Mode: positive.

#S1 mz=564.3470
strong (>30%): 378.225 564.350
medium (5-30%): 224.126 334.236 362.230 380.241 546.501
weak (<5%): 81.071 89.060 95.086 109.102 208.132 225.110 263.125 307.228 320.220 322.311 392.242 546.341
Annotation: By mass alone: 95.086 C7H11+, 89.060 C4H9O2+, 81.071 C6H9+. It comes off at 9.7 min.

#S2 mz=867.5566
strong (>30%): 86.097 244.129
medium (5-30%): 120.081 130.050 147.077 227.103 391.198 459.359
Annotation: By mass alone: 147.077 C5H11N2O3+, 130.050 C5H8NO3+, 120.081 C8H10N+, 86.097 C5H12N+. It comes off at 9.7 min.

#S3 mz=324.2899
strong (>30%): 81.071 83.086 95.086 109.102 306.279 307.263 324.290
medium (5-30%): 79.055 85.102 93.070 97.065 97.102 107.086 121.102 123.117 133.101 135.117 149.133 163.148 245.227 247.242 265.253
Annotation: Ion C20H38NO2+, likely [M+H]+ of C20H37NO2; structure open. It comes off at 9.8 min.
Peaks:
- 79.055 C6H7+
- 81.071 C6H9+
- 83.086 C6H11+
- 85.102 C6H13+
- 93.070 C7H9+
- 95.086 C7H11+
- 97.065 C6H9O+
- 97.102 C7H13+
- 107.086 C8H11+
- 109.102 C8H13+
- 121.102 C9H13+
- 123.117 C9H15+
- 133.101 C10H13+
- 135.117 C10H15+
- 149.133 C11H17+
- 163.148 C12H19+
- 245.227 C18H29+
- 247.242 C18H31+
- 265.253 C18H33O+
- 306.279 C20H36NO+
- 307.263 C20H35O2+
- 324.290 C20H38NO2+ (precursor)

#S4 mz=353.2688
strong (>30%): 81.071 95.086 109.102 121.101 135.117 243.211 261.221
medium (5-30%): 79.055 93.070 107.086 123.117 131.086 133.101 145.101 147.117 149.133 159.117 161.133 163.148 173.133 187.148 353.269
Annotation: Tentatively the lipid MG 18:3 (C21H36O4, [M+H]+). It comes off at 9.8 min.
Peaks:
- 79.055 C6H7+
- 81.071 C6H9+
- 93.070 C7H9+
- 95.086 C7H11+
- 107.086 C8H11+
- 109.102 C8H13+
- 121.101 C9H13+
- 123.117 C9H15+
- 131.086 C10H11+
- 133.101 C10H13+
- 135.117 C10H15+
- 145.101 C11H13+
- 147.117 C11H15+
- 149.133 C11H17+
- 159.117 C12H15+
- 161.133 C12H17+
- 163.148 C12H19+
- 173.133 C13H17+
- 187.148 C14H19+
- 243.211 C18H27+
- 261.221 C18H29O+
- 353.269 C21H37O4+ (precursor)

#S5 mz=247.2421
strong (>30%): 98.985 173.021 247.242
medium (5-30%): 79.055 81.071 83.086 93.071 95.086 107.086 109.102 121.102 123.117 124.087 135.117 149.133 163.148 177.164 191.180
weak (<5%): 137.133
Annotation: Ion formula C18H31+; adduct and structure open. It comes off at 9.8 min.
Peaks:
- 79.055 C6H7+
- 81.071 C6H9+
- 83.086 C6H11+
- 93.071 C7H9+
- 95.086 C7H11+
- 107.086 C8H11+
- 109.102 C8H13+
- 121.102 C9H13+
- 123.117 C9H15+
- 135.117 C10H15+
- 137.133 C10H17+
- 149.133 C11H17+
- 163.148 C12H19+
- 177.164 C13H21+
- 191.180 C14H23+
- 247.242 C18H31+ (precursor)
Candidates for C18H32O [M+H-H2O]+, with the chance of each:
- octadeca-7,9,12-trien-6-ol, CCCCCC=CCC=CC=CC(O)CCCCC (0.14)
- not listed (0.86)

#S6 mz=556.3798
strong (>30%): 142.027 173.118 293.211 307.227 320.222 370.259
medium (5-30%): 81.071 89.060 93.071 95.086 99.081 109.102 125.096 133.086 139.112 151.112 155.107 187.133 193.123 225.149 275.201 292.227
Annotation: By mass alone: 173.118 C9H17O3+, 155.107 C9H15O2+, 151.112 C10H15O+, 139.112 C9H15O+, 133.086 C6H13O3+, 125.096 C8H13O+, 109.102 C8H13+, 99.081 C6H11O+, 95.086 C7H11+, 93.071 C7H9+, 89.060 C4H9O2+, 81.071 C6H9+. It comes off at 9.8 min.

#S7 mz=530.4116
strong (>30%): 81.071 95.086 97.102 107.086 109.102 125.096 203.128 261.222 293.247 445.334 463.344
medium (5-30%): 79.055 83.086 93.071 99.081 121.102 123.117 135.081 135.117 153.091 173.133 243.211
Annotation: Tentative formulas, best first: C35H52N3O+, score 0.10. By mass alone: 173.133 C13H17+, 135.117 C10H15+, 135.081 C9H11O+, 125.096 C8H13O+, 123.117 C9H15+, 121.102 C9H13+, 109.102 C8H13+, 107.086 C8H11+, 99.081 C6H11O+, 97.102 C7H13+, 95.086 C7H11+, 93.071 C7H9+, 83.086 C6H11+, 81.071 C6H9+, 79.055 C6H7+. It comes off at 9.8 min.

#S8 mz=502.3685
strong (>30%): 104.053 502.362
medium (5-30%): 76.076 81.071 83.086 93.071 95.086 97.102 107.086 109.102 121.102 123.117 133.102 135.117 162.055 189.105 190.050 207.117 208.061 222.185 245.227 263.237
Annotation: By mass alone: 135.117 C10H15+, 133.102 C10H13+, 123.117 C9H15+, 121.102 C9H13+, 109.102 C8H13+, 107.086 C8H11+, 97.102 C7H13+, 95.086 C7H11+, 93.071 C7H9+, 83.086 C6H11+, 81.071 C6H9+, 76.076 C3H10NO+. It comes off at 9.8 min.

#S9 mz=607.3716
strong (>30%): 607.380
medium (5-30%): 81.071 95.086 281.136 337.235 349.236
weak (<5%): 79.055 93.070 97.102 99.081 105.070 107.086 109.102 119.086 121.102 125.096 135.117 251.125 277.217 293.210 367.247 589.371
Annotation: By mass alone: 135.117 C10H15+, 125.096 C8H13O+, 121.102 C9H13+, 119.086 C9H11+, 109.102 C8H13+, 107.086 C8H11+, 105.070 C8H9+, 99.081 C6H11O+, 97.102 C7H13+, 95.086 C7H11+, 93.070 C7H9+, 81.071 C6H9+, 79.055 C6H7+. It comes off at 9.9 min.

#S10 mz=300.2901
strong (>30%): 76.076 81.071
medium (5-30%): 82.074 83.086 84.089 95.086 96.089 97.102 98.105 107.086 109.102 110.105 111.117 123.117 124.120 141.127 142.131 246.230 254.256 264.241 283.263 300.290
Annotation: Ion C18H38NO2+, likely [M+H]+ of C18H37NO2; structure open. It comes off at 9.9 min.
Peaks:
- 76.076 C3H10NO+
- 81.071 C6H9+
- 83.086 C6H11+
- 95.086 C7H11+
- 97.102 C7H13+
- 107.086 C8H11+
- 109.102 C8H13+
- 111.117 C8H15+
- 123.117 C9H15+
- 141.127 C9H17O+
- 283.263 C18H35O2+
- 300.290 C18H38NO2+ (precursor)
Candidates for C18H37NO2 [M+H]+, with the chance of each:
- N-(2-hydroxypropyl)pentadecanamide, CCCCCCCCCCCCCCC(=O)NCC(C)O (0.21)
- N-(3-hydroxypropyl)pentadecanamide, CCCCCCCCCCCCCCC(=O)NCCCO (0.17)
- not listed (0.62)

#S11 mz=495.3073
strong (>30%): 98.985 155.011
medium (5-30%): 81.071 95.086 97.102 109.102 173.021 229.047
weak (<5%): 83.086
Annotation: Ion C24H48O8P+, likely [M+H]+ of C24H47O8P; structure open. It comes off at 9.9 min.
Peaks:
- 81.071 C6H9+
- 83.086 C6H11+
- 95.086 C7H11+
- 97.102 C7H13+
- 98.985 H4O4P+
- 109.102 C8H13+
- 155.011 C3H8O5P+
- 173.021 C3H10O6P+
- 229.047 C6H14O7P+

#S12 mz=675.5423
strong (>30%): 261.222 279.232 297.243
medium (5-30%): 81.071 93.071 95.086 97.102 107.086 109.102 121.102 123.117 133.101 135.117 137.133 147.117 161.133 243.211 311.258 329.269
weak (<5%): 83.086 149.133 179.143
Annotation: Tentative formulas, best first: C38H75O9+, score 0.62. Top candidate: [M+H]+ of C38H74O9. Under C38H75O9+: main product ions: 329.269 C19H37O4+, 311.258 C19H35O3+, 297.243 C18H33O3+, 279.232 C18H31O2+, 261.222 C18H29O+, 243.211 C18H27+, 179.143 C12H19O+, 161.133 C12H17+, 149.133 C11H17+, 147.117 C11H15+, 137.133 C10H17+, 135.117 C10H15+, 133.101 C10H13+, 123.117 C9H15+, 121.102 C9H13+, 109.102 C8H13+, 107.086 C8H11+, 97.102 C7H13+, 95.086 C7H11+, 93.071 C7H9+, 83.086 C6H11+, 81.071 C6H9+. It comes off at 9.9 min.

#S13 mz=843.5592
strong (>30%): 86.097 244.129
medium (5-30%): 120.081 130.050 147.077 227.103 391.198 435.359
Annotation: Best ion formula, uncertain: C45H75N6O9+. Class: Polypeptides. It comes off at 9.9 min.
Peaks:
- 86.097 C5H12N+
- 120.081 C8H10N+
- 130.050 C5H8NO3+
- 147.077 C5H11N2O3+
- 227.103 C10H15N2O4+
- 244.129 C10H18N3O4+
- 435.359 C26H47N2O3+

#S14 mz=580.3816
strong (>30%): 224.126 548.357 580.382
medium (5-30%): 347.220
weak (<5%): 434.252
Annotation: Tentative formulas, best first: C30H55NNaO8+, score 0.15. Mass differences fit CH4O to 548.357. It comes off at 9.9 min.

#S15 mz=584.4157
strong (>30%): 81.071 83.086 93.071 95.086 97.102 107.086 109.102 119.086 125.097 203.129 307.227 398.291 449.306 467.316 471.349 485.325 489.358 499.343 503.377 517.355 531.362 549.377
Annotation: Best ion formula, uncertain: C32H58NO8+. It comes off at 9.9 min.
Peaks:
- 81.071 C6H9+
- 83.086 C6H11+
- 93.071 C7H9+
- 95.086 C7H11+
- 97.102 C7H13+
- 107.086 C8H11+
- 109.102 C8H13+
- 119.086 C9H11+
- 125.097 C8H13O+
- 307.227 C19H31O3+
- 398.291 C22H40NO5+
- 467.316 C30H43O4+
- 471.349 C30H47O4+
- 489.358 C30H49O5+
- 499.343 C31H47O5+
- 517.355 C31H49O6+

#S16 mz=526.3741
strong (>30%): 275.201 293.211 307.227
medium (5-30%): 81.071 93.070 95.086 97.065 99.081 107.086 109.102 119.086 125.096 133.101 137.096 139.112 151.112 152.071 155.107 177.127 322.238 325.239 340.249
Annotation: Best ion formula, uncertain: C29H52NO7+. It comes off at 9.9 min.
Peaks:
- 81.071 C6H9+
- 93.070 C7H9+
- 95.086 C7H11+
- 97.065 C6H9O+
- 99.081 C6H11O+
- 107.086 C8H11+
- 109.102 C8H13+
- 119.086 C9H11+
- 125.096 C8H13O+
- 133.101 C10H13+
- 137.096 C9H13O+
- 139.112 C9H15O+
- 151.112 C10H15O+
- 152.071 C8H10NO2+
- 155.107 C9H15O2+
- 177.127 C12H17O+
- 275.201 C18H27O2+
- 293.211 C18H29O3+
- 307.227 C19H31O3+
- 322.238 C19H32NO3+
- 325.239 C19H33O4+
- 340.249 C19H34NO4+

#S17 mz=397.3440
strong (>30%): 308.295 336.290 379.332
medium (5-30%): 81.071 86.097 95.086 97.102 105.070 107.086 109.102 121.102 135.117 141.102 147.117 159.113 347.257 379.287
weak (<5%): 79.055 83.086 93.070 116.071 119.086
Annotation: Tentative formulas, best first: C23H45N2O3+, score 0.87. Top candidate: [M+H]+ of C23H44N2O3. Under C23H45N2O3+: assigned ions: 379.332 C23H43N2O2+, 336.290 C21H38NO2+, 308.295 C20H38NO+, 159.113 C7H15N2O2+, 147.117 C11H15+, 141.102 C7H13N2O+, 135.117 C10H15+, 121.102 C9H13+, 119.086 C9H11+, 116.071 C5H10NO2+, 109.102 C8H13+, 107.086 C8H11+, 105.070 C8H9+, 97.102 C7H13+, 95.086 C7H11+, 93.070 C7H9+, 86.097 C5H12N+, 83.086 C6H11+, 81.071 C6H9+, 79.055 C6H7+. It comes off at 9.9 min.

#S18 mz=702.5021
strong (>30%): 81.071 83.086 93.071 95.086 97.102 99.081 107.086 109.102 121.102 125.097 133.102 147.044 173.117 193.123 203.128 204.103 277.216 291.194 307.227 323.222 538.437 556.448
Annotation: By mass alone: 133.102 C10H13+, 125.097 C8H13O+, 121.102 C9H13+, 109.102 C8H13+, 107.086 C8H11+, 99.081 C6H11O+, 97.102 C7H13+, 95.086 C7H11+, 93.071 C7H9+, 83.086 C6H11+, 81.071 C6H9+. It comes off at 10.0 min.

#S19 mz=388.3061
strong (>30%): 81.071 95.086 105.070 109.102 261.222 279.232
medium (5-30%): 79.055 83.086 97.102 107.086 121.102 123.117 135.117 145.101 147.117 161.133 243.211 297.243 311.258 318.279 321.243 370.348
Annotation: Ion C21H42NO5+, likely [M+NH4]+ of C21H38O5; structure open. This scan alone may not settle the call. It comes off at 10.0 min.
Peaks:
- 79.055 C6H7+
- 81.071 C6H9+
- 83.086 C6H11+
- 95.086 C7H11+
- 97.102 C7H13+
- 105.070 C8H9+
- 107.086 C8H11+
- 109.102 C8H13+
- 121.102 C9H13+
- 123.117 C9H15+
- 135.117 C10H15+
- 145.101 C11H13+
- 147.117 C11H15+
- 161.133 C12H17+
- 243.211 C18H27+
- 261.222 C18H29O+
- 279.232 C18H31O2+
- 297.243 C18H33O3+
- 311.258 C19H35O3+
- 321.243 C20H33O3+
Candidates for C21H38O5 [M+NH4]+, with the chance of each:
- CCCCCCC(CC1OC1CCCCCCCC(=O)OC)OC(C)=O (0.13)
- not listed (0.87)

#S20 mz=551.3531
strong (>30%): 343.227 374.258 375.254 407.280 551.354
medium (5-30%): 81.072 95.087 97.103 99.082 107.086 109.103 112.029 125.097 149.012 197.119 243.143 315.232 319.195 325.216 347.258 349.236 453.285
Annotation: By mass alone: 125.097 C8H13O+, 107.086 C8H11+. It comes off at 10.0 min.

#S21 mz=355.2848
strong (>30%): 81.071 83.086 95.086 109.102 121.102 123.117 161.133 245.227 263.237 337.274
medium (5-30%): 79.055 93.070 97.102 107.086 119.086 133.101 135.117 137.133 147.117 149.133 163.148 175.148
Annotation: Ion C21H39O4+, likely [M+H]+ of C21H38O4; structure open. It comes off at 10.0 min.
Peaks:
- 79.055 C6H7+
- 81.071 C6H9+
- 83.086 C6H11+
- 93.070 C7H9+
- 95.086 C7H11+
- 97.102 C7H13+
- 107.086 C8H11+
- 109.102 C8H13+
- 119.086 C9H11+
- 121.102 C9H13+
- 123.117 C9H15+
- 133.101 C10H13+
- 135.117 C10H15+
- 137.133 C10H17+
- 147.117 C11H15+
- 149.133 C11H17+
- 161.133 C12H17+
- 163.148 C12H19+
- 175.148 C13H19+
- 245.227 C18H29+
- 263.237 C18H31O+
- 337.274 C21H37O3+

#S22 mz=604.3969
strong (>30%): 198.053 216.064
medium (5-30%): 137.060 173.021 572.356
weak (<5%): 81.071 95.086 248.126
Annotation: Tentative formulas, best first: C31H59NO8P+, score 0.39. It comes off at 10.0 min.

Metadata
Sample origin: Mus musculus
MS platform: Q Exactive
Preparation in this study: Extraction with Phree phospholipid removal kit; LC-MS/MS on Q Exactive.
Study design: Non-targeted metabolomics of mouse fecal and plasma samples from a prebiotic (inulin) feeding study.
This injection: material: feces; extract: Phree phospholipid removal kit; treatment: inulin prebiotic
Data set: Plasma and Fecal Samples
